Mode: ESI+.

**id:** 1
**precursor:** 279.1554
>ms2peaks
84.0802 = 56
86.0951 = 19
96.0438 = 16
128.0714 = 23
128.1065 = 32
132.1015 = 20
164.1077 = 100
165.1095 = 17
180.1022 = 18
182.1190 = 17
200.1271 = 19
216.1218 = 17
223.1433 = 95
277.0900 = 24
Fragment formulas: 164.1077 C10H14NO+, 128.1065 C7H14NO+, 84.0802 C5H10N+. Tentative composition C11H23N2O6+. Estimated probability 0.53. tR 0.3 min.

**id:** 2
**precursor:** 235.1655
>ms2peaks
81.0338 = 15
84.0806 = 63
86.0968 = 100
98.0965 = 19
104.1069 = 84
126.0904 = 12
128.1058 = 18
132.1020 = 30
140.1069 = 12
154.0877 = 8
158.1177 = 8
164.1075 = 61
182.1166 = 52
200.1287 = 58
Losses from the precursor: H2O + NH3 to 200.1287. C10H23N2O4+; most likely C10H22N2O4 as [M+H]+. No structure assigned. This scan alone may not settle the call. Estimated probability 0.90. tR 0.2 min.
Structure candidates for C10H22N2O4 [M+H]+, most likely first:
  1-(5-aminopentylamino)-3,4,5-trihydroxypentan-2-one, NCCCCCNCC(=O)C(O)C(O)CO, p=0.35
  NCCCCCNCC1OC(O)C(O)C1O (in silico), p=0.03
  other, p=0.62

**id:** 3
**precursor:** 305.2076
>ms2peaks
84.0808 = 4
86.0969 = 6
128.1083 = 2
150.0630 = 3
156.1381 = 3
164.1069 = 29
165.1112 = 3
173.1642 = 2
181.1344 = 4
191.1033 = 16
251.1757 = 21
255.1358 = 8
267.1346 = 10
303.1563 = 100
Losses from the precursor: 3 H2O to 251.1757. By mass alone: 86.0969 C5H12N+. Formula: undetermined. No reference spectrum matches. tR 0.6 min.

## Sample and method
Organism: Homo sapiens
Mass spectrometer: maXis
Preparation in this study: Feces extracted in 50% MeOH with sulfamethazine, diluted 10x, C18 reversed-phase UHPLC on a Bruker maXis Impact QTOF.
This injection: clinical group: HIV infection with opioid and methamphetamine addiction; method: C18 RP-UHPLC, Bruker maXis Impact; material: feces; extract: 50% methanol; treatment: no buffer
Title: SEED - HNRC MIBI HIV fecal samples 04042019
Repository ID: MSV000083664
